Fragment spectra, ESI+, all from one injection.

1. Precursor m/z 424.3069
- 353.248 (100) [C24H33O2+ (loss of H9NO3)]
- 335.238 (52) [C24H31O+ (loss of H11NO4)]
- 371.259 (44) [C24H35O3+ (loss of 2 H2O + NH3)]
- 271.170 (30)
- 354.252 (30)
- 389.270 (29) [C24H37O4+ (loss of H2O + NH3)]
- 317.227 (18)
- 245.154 (18)
- 253.159 (17)
- 408.275 (17) [C23H38NO5+ (loss of CH4)]
Result: Tentatively 7-Ketodeoxycholic acid, CC(CCC(=O)O)C1CCC2C3C(=O)CC4CC(O)CCC4(C)C3CC(O)C12C (C24H38O5, [M+NH4]+). tR 4.0 min.
Candidates for C24H38O5 [M+NH4]+, with the chance of each: 7-Ketodeoxycholic acid, CC(CCC(=O)O)C1CCC2C3C(=O)CC4CC(O)CCC4(C)C3CC(O)C12C: 0.66; other: 0.34

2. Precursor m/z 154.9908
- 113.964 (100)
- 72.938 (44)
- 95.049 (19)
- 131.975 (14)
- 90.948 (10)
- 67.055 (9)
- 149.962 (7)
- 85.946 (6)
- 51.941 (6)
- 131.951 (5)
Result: Probably not a sample metabolite as such: iron adduct ion, FeC4H7N2O+. tR 4.1 min.

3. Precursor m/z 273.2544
- 228.196 (100) [C13H26NO2+ (loss of C2H7N)]
- 175.149 (50)
- 95.086 (31) [C7H11+ (loss of C8H22N2O2)]
- 193.160 (29)
- 109.102 (24) [C8H13+ (loss of C7H20N2O2)]
- 211.170 (22)
- 83.086 (17) [C6H11+ (loss of C9H22N2O2)]
- 229.200 (16)
- 97.101 (16) [C7H13+ (loss of C8H20N2O2)]
- 133.102 (16) [C10H13+ (loss of C5H20N2O2)]
Result: Best ion formula, uncertain: C15H33N2O2+. A better scan would help confirm this. tR 4.1 min.

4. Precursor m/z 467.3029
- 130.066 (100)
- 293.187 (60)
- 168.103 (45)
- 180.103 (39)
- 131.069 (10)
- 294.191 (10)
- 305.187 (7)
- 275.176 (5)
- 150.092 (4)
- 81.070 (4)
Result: Formula candidates: C27H39N4O3+ (87% of fragment height). The first would be C27H38N4O3 as [M+H]+. If C27H39N4O3+: fragments: 305.187 C17H25N2O3+, 293.187 C16H25N2O3+, 275.176 C16H23N2O2+, 180.103 C10H14NO2+, 168.103 C9H14NO2+, 150.092 C9H12NO+, 130.066 C9H8N+. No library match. tR 4.2 min.

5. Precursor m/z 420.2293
- 295.145 (100) [C18H19N2O2+ (loss of C7H11NO)]
- 166.087 (60) [C9H12NO2+]
- 130.066 (47) [C9H8N+]
- 180.103 (23) [C10H14NO2+]
- 296.148 (20)
- 291.171 (11) [C16H23N2O3+ (loss of C9H7N)]
- 168.102 (11) [C9H14NO2+]
- 303.171 (6) [C17H23N2O3+ (loss of C8H7N)]
- 167.090 (6)
- 131.069 (4)
Result: Best ion formula, uncertain: C25H30N3O3+. tR 4.2 min.

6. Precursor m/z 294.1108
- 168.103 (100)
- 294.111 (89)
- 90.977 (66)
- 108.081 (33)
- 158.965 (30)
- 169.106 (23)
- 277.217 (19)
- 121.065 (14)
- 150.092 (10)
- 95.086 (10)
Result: Small ions: 150.092 C9H12NO+, 121.065 C8H9O+, 108.081 C7H10N+, 95.086 C7H11+. No formula scored well. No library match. tR 4.2 min.

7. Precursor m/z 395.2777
- 395.278 (100) [C21H40NaO5+ (precursor)]
- 315.196 (6)
- 107.086 (3) [C8H11+]
- 81.070 (3) [C6H9+]
- 255.157 (3) [C12H24NaO4+ (loss of C9H16O)]
- 95.086 (3) [C7H11+]
- 297.187 (3)
- 121.102 (3) [C9H13+]
- 161.096 (2) [C11H13O+]
- 69.070 (2) [C5H9+]
Result: Best ion formula, uncertain: C21H40NaO5+. A better scan would help confirm this. tR 4.3 min.

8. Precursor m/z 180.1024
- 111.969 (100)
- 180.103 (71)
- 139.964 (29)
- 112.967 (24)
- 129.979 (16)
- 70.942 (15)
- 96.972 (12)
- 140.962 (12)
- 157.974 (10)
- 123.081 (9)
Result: Best ion formula, uncertain: C10H14NO2+. A better scan would help confirm this. Some main peaks are unassigned, so the spectrum may be mixed. tR 4.2 min.

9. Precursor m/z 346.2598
- 295.228 (100)
- 293.212 (46) [C18H29O3+ (loss of 2 H2O + NH3)]
- 277.217 (43)
- 95.086 (28) [C7H11+]
- 211.134 (25)
- 121.102 (25) [C9H13+]
- 81.070 (24) [C6H9+]
- 109.102 (24) [C8H13+]
- 155.107 (23) [C9H15O2+ (loss of C9H21NO3)]
- 64.978 (22)
Result: Likely formula C18H32O5 ([M+NH4]+, ion C18H36NO5+). tR 4.1 min.

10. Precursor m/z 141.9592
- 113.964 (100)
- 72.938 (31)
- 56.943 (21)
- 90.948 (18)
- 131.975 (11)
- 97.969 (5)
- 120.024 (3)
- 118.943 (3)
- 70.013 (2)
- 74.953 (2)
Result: Reads as inorganic or metal-containing ion. tR 4.3 min.

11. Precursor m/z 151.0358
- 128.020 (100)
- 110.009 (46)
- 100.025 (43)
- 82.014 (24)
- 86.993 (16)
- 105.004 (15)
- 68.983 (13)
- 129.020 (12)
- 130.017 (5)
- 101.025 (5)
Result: Probably not a sample metabolite as such: magnesium adduct ion, MgC5H7N2O2+. tR 4.0 min.

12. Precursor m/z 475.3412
- 475.340 (100) [C27H48NaO5+ (precursor)]
- 89.060 (56)
- 133.087 (31)
- 95.086 (30) [C7H11+]
- 107.086 (19) [C8H11+]
- 121.102 (14) [C9H13+]
- 177.164 (14) [C13H21+]
- 105.070 (14) [C8H9+]
- 109.102 (13) [C8H13+]
- 81.070 (12) [C6H9+]
Result: Likely formula C27H48O5 ([M+Na]+, ion C27H48NaO5+). A better scan would help confirm this. tR 4.3 min.

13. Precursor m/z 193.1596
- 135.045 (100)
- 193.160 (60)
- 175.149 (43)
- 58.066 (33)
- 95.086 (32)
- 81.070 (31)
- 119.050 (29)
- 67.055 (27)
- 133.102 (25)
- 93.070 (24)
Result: Ion formula C13H21O+; adduct and structure open. Possibly formed in the source. tR 4.1 min.

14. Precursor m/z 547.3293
- 255.150 (100) [C16H19N2O+]
- 422.245 (87) [C25H32N3O3+ (loss of C7H11NO)]
- 423.248 (20)
- 547.330 (18)
- 256.153 (14)
- 83.086 (6) [C6H11+]
- 271.145 (6) [C16H19N2O2+]
- 180.103 (5) [C10H14NO2+]
- 362.223 (4) [C23H28N3O+ (loss of C9H15NO3)]
- 55.055 (3)
Result: Likely formula C32H42N4O4 ([M+H]+, ion C32H43N4O4+). Likely class: Tetrapyrroles and derivatives. tR 4.2 min.

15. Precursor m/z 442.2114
- 442.211 (100) [C25H29N3NaO3+ (precursor)]
- 202.085 (90) [C10H13NNaO2+]
- 317.127 (52) [C18H18N2NaO2+ (loss of C7H11NO)]
- 115.076 (24) [C6H11O2+]
- 325.153 (23) [C17H22N2NaO3+ (loss of C8H7N)]
- 313.153 (22) [C16H22N2NaO3+ (loss of C9H7N)]
- 188.069 (21) [C9H11NNaO2+]
- 150.092 (18) [C9H12NO+]
- 130.066 (18) [C9H8N+]
- 315.169 (17) [C16H24N2NaO3+ (loss of C9H5N)]
Result: Likely formula C25H29N3O3 ([M+Na]+, ion C25H29N3NaO3+). tR 4.2 min.

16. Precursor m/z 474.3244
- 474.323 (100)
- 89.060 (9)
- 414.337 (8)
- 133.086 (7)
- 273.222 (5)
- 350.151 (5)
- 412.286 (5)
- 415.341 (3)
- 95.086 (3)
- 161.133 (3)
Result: Small ions: 161.133 C12H17+, 133.086 C6H13O3+, 95.086 C7H11+, 89.060 C4H9O2+. Often a marker: 133.086 (polyethylene glycol unit), 89.060 (polyethylene glycol unit); isomers are possible. No formula scored well. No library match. tR 4.1 min.

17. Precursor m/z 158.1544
- 158.154 (100) [C9H20NO+ (precursor)]
- 102.092 (36) [C5H12NO+ (loss of C4H8)]
- 90.977 (16)
- 113.964 (11)
- 57.071 (7) [C4H9+ (loss of C5H11NO)]
- 106.992 (6)
- 131.975 (5)
- 125.003 (4)
- 128.951 (3)
- 55.935 (2)
Result: Likely formula C9H19NO ([M+H]+, ion C9H20NO+). tR 4.1 min.
Candidates for C9H19NO [M+H]+, with the chance of each: N-(2-methylpropyl)pentanamide, CCCCC(=O)NCC(C)C: 0.11; 3-methyl-N-(2-methylpropyl)butanamide, CC(C)CNC(=O)CC(C)C: 0.08; N,N-dibutylformamide, CCCCN(C=O)CCCC: 0.04; other: 0.77

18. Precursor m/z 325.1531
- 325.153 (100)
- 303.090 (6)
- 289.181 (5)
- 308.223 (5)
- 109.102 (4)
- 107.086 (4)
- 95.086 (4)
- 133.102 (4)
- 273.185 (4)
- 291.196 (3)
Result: Ion formula C17H22N2NaO3+; adduct and structure open. Another ion of the same compound would help confirm this. tR 4.0 min.

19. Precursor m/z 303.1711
- 303.171 (100) [C17H23N2O3+ (precursor)]
- 243.150 (86) [C15H19N2O+ (loss of C2H4O2)]
- 244.153 (15)
- 166.087 (15) [C9H12NO2+ (loss of C8H11NO)]
- 180.103 (12) [C10H14NO2+ (loss of C7H9NO)]
- 90.977 (6)
- 148.076 (5) [C9H10NO+ (loss of C8H13NO2)]
- 124.076 (5) [C7H10NO+ (loss of C10H13NO2)]
- 230.142 (4)
- 285.161 (4) [C17H21N2O2+ (loss of H2O)]
Result: [M+H]+ of C17H22N2O3; a weak lead is CCC1=C(C)C(=O)NC1=Cc1[nH]c(C)c(CCC(=O)O)c1C or something close to it. tR 4.0 min.
Candidates for C17H22N2O3 [M+H]+, with the chance of each: CCC1=C(C)C(=O)NC1=Cc1[nH]c(C)c(CCC(=O)O)c1C: 0.29; CCC1=C(CC)C(=Cc2[nH]cc(CCC(=O)O)c2C)NC1=O: 0.05; CCC1=C(C)C(=O)NC1=Cc1cc(C)c(CCCC(=O)O)[nH]1: 0.04; other: 0.62

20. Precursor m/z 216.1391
- 216.139 (100) [C14H18NO+ (precursor)]
- 119.086 (49) [C9H11+ (loss of C5H7NO)]
- 131.050 (46) [C9H7O+ (loss of C5H11N)]
- 80.948 (29)
- 86.097 (13) [C5H12N+ (loss of C9H6O)]
- 72.081 (9) [C4H10N+ (loss of C10H8O)]
- 83.086 (8) [C6H11+ (loss of C8H7NO)]
- 91.888 (8)
- 81.070 (8) [C6H9+ (loss of C8H9NO)]
- 95.086 (7) [C7H11+ (loss of C7H7NO)]
Result: Likely formula C14H17NO ([M+H]+, ion C14H18NO+). tR 4.3 min.
Candidates, with the chance of each: N-Cinnamoylpiperidine, O=C(C=Cc1ccccc1)N1CCCCC1 as [M+H]+: 0.39; N-(5-hydroxypentyl)-3-phenylprop-2-enamide, O=C(C=Cc1ccccc1)NCCCCCO as [M+H-H2O]+: 0.10; other: 0.51

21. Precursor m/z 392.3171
- 374.306 (100) [C24H40NO2+ (loss of H2O)]
- 357.280 (78) [C24H37O2+ (loss of H2O + NH3)]
- 149.024 (43) [C8H5O3+]
- 392.317 (33) [C24H42NO3+ (precursor)]
- 375.310 (33)
- 358.283 (23)
- 147.117 (20) [C11H15+]
- 95.086 (17) [C7H11+]
- 81.070 (17) [C6H9+]
- 161.133 (17) [C12H17+]
Result: [M+H]+ of C24H41NO3; a weak lead is CC(CCC(=O)O)C1CCC2C3C(O)CC4CC(N)CCC4(C)C3CCC12C or something close to it. tR 4.0 min.
Candidates for C24H41NO3 [M+H]+, with the chance of each: CC(CCC(=O)O)C1CCC2C3C(O)CC4CC(N)CCC4(C)C3CCC12C: 0.12; CC(CCC(=O)O)C1CCC2C3CCC4CC(N)CCC4(C)C3CC(O)C12C: 0.08; other: 0.80

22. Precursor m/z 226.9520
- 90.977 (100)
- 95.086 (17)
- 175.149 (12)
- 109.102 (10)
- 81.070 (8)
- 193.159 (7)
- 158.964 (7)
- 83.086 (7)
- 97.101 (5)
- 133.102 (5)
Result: Probably not a sample metabolite as such: salt cluster ion, C3HO4F3Na3+. tR 4.0 min.

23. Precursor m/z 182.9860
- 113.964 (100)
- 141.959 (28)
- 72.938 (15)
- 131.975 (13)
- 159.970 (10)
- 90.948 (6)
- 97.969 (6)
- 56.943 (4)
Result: Reads as inorganic or metal-containing ion. tR 4.1 min.

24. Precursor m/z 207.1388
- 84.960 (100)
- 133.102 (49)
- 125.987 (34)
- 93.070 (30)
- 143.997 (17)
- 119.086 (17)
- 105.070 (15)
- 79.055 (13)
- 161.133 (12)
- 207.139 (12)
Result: Likely formula C13H18O2 ([M+H]+, ion C13H19O2+). Some main peaks are unassigned, so the spectrum may be mixed. tR 4.3 min.

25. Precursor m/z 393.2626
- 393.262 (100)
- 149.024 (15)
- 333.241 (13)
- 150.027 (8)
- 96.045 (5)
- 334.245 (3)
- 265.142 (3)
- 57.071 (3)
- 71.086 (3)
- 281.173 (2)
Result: Best ion formula, uncertain: C21H38NaO5+. tR 4.3 min.

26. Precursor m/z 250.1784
- 250.178 (100) [C13H25NNaO2+ (precursor)]
- 135.081 (31) [C9H11O+ (loss of C4H14NNaO)]
- 83.049 (30) [C5H7O+ (loss of C8H18NNaO)]
- 107.086 (17) [C8H11+ (loss of C5H14NNaO2)]
- 153.091 (5) [C9H13O2+ (loss of C4H12NNa)]
- 125.097 (4) [C8H13O+ (loss of C5H12NNaO)]
- 105.070 (3) [C8H9+ (loss of C5H16NNaO2)]
- 135.117 (3) [C10H15+ (loss of C3H10NNaO2)]
- 233.155 (2)
- 149.096 (2) [C10H13O+ (loss of C3H12NNaO)]
Result: [M+Na]+ of C13H25NO2; a weak lead is 13-aminotridec-8-enoic acid, NCCCCC=CCCCCCCC(=O)O or something close to it. Likely class: Fatty Acyls. Another ion of the same compound would help confirm this. tR 4.0 min.

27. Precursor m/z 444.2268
- 202.085 (100) [C10H13NNaO2+]
- 444.227 (78) [C25H31N3NaO3+ (precursor)]
- 315.169 (42) [C16H24N2NaO3+ (loss of C9H7N)]
- 148.074 (31) [C7H11NNaO+]
- 327.169 (21) [C17H24N2NaO3+ (loss of C8H7N)]
- 130.066 (15) [C9H8N+]
- 203.088 (11)
- 316.172 (9)
- 190.085 (4)
- 328.172 (4)
Result: Best ion formula, uncertain: C25H31N3NaO3+. tR 4.2 min.

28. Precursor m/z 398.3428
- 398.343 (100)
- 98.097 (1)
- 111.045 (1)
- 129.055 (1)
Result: Ion formula C27H44NO+; adduct and structure open. A better scan would help confirm this. tR 4.2 min.

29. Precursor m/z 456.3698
- 385.311 (100) [C26H41O2+ (loss of H9NO3)]
- 403.322 (32) [C26H43O3+ (loss of 2 H2O + NH3)]
- 129.092 (32) [C7H13O2+]
- 386.315 (30)
- 367.301 (19) [C26H39O+ (loss of H11NO4)]
- 349.290 (18)
- 253.196 (17)
- 145.102 (17) [C11H13+]
- 95.086 (17) [C7H11+]
- 81.070 (12) [C6H9+]
Result: [M+NH4]+ of C26H46O5; a weak lead is CC(O)C(O)CCC(C)C1CCC2C3C(O)CC4CC(O)CCC4(C)C3CC(O)C12C or something close to it. tR 4.2 min.
Candidates for C26H46O5 [M+NH4]+, with the chance of each: CC(O)C(O)CCC(C)C1CCC2C3C(O)CC4CC(O)CCC4(C)C3CC(O)C12C: 0.22; CC(CCC(O)CCO)C1CCC2C3C(O)CC4CC(O)CCC4(C)C3CC(O)C12C: 0.13; other: 0.65

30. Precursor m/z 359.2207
- 359.220 (100) [C20H32NaO4+ (precursor)]
- 261.185 (28) [C17H25O2+ (loss of C3H7NaO2)]
- 274.144 (21)
- 307.191 (20) [C18H27O4+ (loss of C2H5Na)]
- 279.197 (13) [C17H27O3+ (loss of C3H5NaO)]
- 81.070 (8) [C6H9+]
- 71.050 (7) [C4H7O+]
- 149.097 (7) [C10H13O+]
- 95.086 (7) [C7H11+]
- 133.102 (7) [C10H13+]
Result: Likely formula C20H32O4 ([M+Na]+, ion C20H32NaO4+). tR 4.1 min.

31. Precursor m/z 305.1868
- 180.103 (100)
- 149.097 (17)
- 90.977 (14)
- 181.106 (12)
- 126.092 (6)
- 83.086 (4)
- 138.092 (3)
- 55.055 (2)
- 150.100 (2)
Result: Formula candidates: C17H25N2O3+ (81% of fragment height). The first would be C17H24N2O3 as [M+H]+. If C17H25N2O3+: assigned ions: 180.103 C10H14NO2+, 149.097 C10H13O+, 126.092 C7H12NO+, 83.086 C6H11+. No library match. tR 4.2 min.

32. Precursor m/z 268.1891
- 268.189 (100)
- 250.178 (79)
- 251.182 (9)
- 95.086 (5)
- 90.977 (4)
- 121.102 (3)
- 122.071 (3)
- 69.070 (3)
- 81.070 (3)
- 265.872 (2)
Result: Mass differences fit H2O to 250.178. Small ions: 95.086 C7H11+. Formula candidates: C13H27NNaO3+ (53% of fragment height). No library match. tR 4.1 min.

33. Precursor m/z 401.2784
- 401.278 (100) [C22H38N2NaO3+ (precursor)]
- 383.267 (2) [C22H36N2NaO2+ (loss of H2O)]
- 181.086 (1) [C10H13O3+]
- 91.889 (1)
- 384.271 (1)
Result: Best ion formula, uncertain: C22H38N2NaO3+. tR 4.0 min.

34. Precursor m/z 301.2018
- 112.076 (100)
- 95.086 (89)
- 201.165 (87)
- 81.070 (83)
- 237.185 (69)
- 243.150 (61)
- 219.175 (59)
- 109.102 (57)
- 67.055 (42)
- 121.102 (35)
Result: Mass differences fit CH2O2 + H2O to 237.185. Small ions: 121.102 C9H13+, 112.076 C6H10NO+, 109.102 C8H13+, 95.086 C7H11+, 81.070 C6H9+, 67.055 C5H7+. No formula scored well. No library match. tR 4.1 min.

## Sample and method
Species: Homo sapiens
MS platform: Q Exactive
Study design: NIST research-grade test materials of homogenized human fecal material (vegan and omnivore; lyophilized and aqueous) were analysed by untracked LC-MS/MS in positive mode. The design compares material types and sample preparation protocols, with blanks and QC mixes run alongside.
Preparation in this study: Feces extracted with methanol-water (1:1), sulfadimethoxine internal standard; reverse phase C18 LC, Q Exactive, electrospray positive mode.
This injection: method: Q Exactive, C18 reverse phase, positive mode; material: feces; extract: methanol-water (1:1); material form: aqueous; treatment: vegan diet
Dataset: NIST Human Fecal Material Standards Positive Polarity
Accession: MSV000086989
